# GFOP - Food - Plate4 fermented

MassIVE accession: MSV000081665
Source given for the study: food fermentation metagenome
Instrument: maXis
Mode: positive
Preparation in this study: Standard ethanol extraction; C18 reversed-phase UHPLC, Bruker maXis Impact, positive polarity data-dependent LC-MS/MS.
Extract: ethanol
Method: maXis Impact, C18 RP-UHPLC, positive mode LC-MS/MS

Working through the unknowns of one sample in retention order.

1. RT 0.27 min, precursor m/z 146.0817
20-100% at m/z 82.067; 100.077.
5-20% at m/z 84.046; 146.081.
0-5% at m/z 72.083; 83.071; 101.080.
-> Mass differences fit CH2O2 to 100.077, CH2O2 + H2O to 82.067. Low-mass fragments fit 100.077 C5H10NO+.

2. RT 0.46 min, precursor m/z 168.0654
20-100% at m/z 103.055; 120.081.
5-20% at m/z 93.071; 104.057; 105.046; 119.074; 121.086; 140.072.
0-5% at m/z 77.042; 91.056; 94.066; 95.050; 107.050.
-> Formula candidates: C8H10NO3+ (58% of fragment height). The first would be C8H9NO3 as [M+H]+. If C8H10NO3+: fragments: 95.050 C6H7O+, 93.071 C7H9+.

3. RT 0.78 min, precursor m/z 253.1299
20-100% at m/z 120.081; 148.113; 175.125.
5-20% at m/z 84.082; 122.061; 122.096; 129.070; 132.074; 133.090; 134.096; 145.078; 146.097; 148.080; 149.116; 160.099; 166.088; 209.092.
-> Low-mass fragments fit 146.097 C10H12N+, 129.070 C10H9+, 122.061 C7H8NO+, 120.081 C8H10N+. Possible markers: 120.081 (phenylalanine immonium).

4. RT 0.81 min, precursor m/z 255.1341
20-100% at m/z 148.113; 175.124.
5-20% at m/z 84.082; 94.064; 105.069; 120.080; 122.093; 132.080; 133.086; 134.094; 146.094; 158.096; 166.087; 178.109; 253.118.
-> Likely formula C12H18N2O4 ([M+H]+, ion C12H19N2O4+). Estimated probability 0.88.
Assigned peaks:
  133.086 C6H13O3+
  148.113 C10H14N+
  158.096 C11H12N+ loss of CH7NO4
  166.087 C9H12NO2+ loss of C3H7NO2
  175.124 C11H15N2+ loss of CH4O4
  178.109 C7H16NO4+ loss of C5H3N
Ranked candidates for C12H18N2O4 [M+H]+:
  30% pyrraline, NC(CCCCn1c(C=O)ccc1CO)C(=O)O
  70% none of these

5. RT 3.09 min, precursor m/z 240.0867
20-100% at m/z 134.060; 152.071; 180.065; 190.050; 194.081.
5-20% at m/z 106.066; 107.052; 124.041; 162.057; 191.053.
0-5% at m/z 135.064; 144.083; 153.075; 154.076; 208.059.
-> Low-mass fragments fit 152.071 C8H10NO2+, 106.066 C7H8N+.

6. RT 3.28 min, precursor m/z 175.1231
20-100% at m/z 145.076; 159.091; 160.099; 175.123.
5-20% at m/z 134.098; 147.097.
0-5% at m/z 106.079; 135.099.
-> Ion formula probably C11H15N2+. This spectrum alone may not be enough to confirm it. Estimated probability 0.84.
Assigned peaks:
  134.098 C9H12N+ loss of C2H3N
  145.076 C9H9N2+ loss of C2H6
  159.091 C10H11N2+ loss of CH4
  160.099 C10H12N2+•
  175.123 precursor
Ranked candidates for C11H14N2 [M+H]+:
  17% 1,2,5,6-tetramethylbenzimidazole, Cc1cc2nc(C)n(C)c2cc1C
  83% none of these

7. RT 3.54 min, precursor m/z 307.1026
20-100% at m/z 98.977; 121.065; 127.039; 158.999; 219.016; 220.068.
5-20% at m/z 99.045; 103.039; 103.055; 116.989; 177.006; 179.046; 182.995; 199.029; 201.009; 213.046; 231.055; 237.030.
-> Ion formula probably C12H19O9+. This spectrum alone may not be enough to confirm it. Some main peaks are unassigned, so the spectrum may be mixed.

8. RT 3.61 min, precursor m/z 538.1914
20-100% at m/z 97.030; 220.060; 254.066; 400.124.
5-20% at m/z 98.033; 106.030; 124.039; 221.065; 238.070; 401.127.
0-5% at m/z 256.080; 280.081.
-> Tentatively O=C(OCC1(O)COC(OC2C(Oc3ccc(CCO)cc3)OC(CO)C(O)C2O)C1O)c1cccnc1 or a related isomer (C25H31NO12, [M+H]+). Likely class: Organooxygen compounds. Estimated probability 0.56.
Assigned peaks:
  97.030 C5H5O2+
  106.030 C6H4NO+
  124.039 C6H6NO2+
  220.060 C11H10NO4+
Ranked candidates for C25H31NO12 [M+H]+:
  56% O=C(OCC1(O)COC(OC2C(Oc3ccc(CCO)cc3)OC(CO)C(O)C2O)C1O)c1cccnc1
  8% O=C(OCC1(O)COC(OC2C(Oc3ccc(CCO)cc3)OC(CO)C(O)C2O)C1O)c1ccccn1
  36% none of these

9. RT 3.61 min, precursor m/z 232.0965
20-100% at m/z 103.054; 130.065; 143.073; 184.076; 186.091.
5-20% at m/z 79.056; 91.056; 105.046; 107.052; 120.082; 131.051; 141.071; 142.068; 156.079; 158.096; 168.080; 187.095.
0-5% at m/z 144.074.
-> Likely formula C13H13NO3 ([M+H]+, ion C13H14NO3+). Estimated probability 0.92.
Assigned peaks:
  103.054 C8H7+
  120.082 C8H10N+
  130.065 C9H8N+
  141.071 C11H9+ loss of C2H5NO3
  143.073 C10H9N+•
  158.096 C11H12N+ loss of C2H2O3
  168.080 C9H12O3+•
  184.076 C12H10NO+ loss of CH4O2
Ranked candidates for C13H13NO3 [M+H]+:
  14% 2-(furan-2-ylamino)-3-phenylpropanoic acid, O=C(O)C(Cc1ccccc1)Nc1ccco1
  14% O=C(O)C(Cc1ccccc1)N1CC=CC1=O (in silico)
  3% 2-(but-3-ynoylamino)-3-phenylpropanoic acid, C#CCC(=O)NC(Cc1ccccc1)C(=O)O
  69% none of these

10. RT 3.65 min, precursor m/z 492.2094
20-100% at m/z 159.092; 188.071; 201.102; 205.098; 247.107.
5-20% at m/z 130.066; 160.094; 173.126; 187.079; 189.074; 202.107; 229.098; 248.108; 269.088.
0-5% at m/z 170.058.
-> Formula candidates: C22H30N5O8+ (85% of fragment height). Low-mass fragments fit 159.092 C10H11N2+, 130.066 C9H8N+. Possible markers: 159.092 (tryptophan immonium), 130.066 (indole methylene).

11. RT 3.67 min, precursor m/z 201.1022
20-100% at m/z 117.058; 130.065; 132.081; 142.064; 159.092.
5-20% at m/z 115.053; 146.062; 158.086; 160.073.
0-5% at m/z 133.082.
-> Ion formula probably C12H13N2O+. This spectrum alone may not be enough to confirm it. Estimated probability 0.83.
Assigned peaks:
  117.058 C8H7N+•
  130.065 C9H8N+ loss of C3H5NO
  132.081 C9H10N+ loss of C3H3NO
  159.092 C10H11N2+ loss of C2H2O

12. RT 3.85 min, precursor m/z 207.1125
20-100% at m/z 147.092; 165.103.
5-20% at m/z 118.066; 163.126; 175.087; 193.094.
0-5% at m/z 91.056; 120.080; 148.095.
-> Formula candidates: C11H15N2O2+ (67% of fragment height). If C11H15N2O2+: main product ions: 175.087 C10H11N2O+, 165.103 C9H13N2O+, 147.092 C9H11N2+, 118.066 C8H8N+. Mass differences fit CH4O to 175.087, C2H2O to 165.103, C2H4O2 to 147.092.

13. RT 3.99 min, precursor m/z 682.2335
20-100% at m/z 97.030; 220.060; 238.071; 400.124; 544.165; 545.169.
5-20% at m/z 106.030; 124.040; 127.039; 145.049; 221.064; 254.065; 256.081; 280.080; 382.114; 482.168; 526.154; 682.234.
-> Likely formula C31H39NO16 ([M+H]+, ion C31H40NO16+). Estimated probability 0.82.
Assigned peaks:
  97.030 C5H5O2+
  106.030 C6H4NO+
  124.040 C6H6NO2+
  127.039 C6H7O3+
  238.071 C11H12NO5+
  382.114 C17H20NO9+
  400.124 C17H22NO10+
  482.168 C22H28NO11+
  526.154 C20H30O16+•
  682.234 precursor

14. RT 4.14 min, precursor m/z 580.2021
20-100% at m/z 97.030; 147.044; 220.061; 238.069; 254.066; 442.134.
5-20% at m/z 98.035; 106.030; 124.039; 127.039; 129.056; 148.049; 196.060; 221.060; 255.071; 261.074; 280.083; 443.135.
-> Likely formula C27H33NO13 ([M+H]+, ion C27H34NO13+). Estimated probability 0.84.
Assigned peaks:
  97.030 C5H5O2+
  106.030 C6H4NO+
  124.039 C6H6NO2+
  127.039 C6H7O3+
  129.056 C6H9O3+
  147.044 C9H7O2+
  220.061 C11H10NO4+
  221.060 C15H9O2+
  254.066 C11H12NO6+
  280.083 C13H14NO6+

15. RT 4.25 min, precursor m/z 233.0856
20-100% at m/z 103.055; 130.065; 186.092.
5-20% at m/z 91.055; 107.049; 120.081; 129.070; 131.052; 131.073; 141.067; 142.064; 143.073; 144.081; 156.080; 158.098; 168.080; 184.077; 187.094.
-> Low-mass fragments fit 158.098 C11H12N+, 144.081 C10H10N+, 130.065 C9H8N+, 129.070 C10H9+, 120.081 C8H10N+, 103.055 C8H7+, 91.055 C7H7+. Possible markers: 130.065 (indole methylene).

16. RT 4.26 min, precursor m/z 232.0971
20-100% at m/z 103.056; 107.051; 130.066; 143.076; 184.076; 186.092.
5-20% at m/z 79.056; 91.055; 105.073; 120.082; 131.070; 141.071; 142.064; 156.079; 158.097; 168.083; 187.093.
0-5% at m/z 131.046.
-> Mass differences fit CH2O2 to 186.092, C2H2O3 to 158.097. Low-mass fragments fit 158.097 C11H12N+, 141.071 C11H9+.

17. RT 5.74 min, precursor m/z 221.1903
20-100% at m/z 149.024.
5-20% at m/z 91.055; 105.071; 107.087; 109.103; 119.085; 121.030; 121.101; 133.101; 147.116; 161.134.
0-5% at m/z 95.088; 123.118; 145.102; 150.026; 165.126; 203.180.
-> Likely formula C15H24O ([M+H]+, ion C15H25O+). Some main peaks are unassigned, so the spectrum may be mixed.

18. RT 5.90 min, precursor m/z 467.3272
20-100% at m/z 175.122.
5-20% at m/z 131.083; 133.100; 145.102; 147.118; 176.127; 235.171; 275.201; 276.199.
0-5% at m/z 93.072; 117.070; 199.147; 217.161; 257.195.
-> Low-mass fragments fit 147.118 C11H15+, 145.102 C11H13+.

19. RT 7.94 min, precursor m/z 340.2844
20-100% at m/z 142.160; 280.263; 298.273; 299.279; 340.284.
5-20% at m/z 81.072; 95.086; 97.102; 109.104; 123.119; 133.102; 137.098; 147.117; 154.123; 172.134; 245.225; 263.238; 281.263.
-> Low-mass fragments fit 172.134 C9H18NO2+, 142.160 C9H20N+, 133.102 C10H13+, 97.102 C7H13+, 95.086 C7H11+.

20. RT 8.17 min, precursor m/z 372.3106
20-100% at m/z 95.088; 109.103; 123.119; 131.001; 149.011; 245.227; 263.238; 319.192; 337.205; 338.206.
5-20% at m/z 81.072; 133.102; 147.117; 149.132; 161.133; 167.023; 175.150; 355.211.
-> Composition C21H42NO4+; not identified further. Some main peaks are unassigned, so the spectrum may be mixed.

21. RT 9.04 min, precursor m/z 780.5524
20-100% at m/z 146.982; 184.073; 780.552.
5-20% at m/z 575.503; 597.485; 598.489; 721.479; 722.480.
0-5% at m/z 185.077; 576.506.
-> Ion formula probably C42H80NNaO8P+. Estimated probability 0.62.
Assigned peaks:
  146.982 C2H5NaO4P+
  575.503 C35H68NaO4+
  721.479 C39H71NaO8P+ loss of C3H9N
  780.552 precursor

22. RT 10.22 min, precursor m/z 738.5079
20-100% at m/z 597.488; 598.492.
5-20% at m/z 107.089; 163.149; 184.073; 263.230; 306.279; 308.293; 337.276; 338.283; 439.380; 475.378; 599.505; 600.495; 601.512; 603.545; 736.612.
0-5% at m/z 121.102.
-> Composition C41H73NO8P+; not identified further.
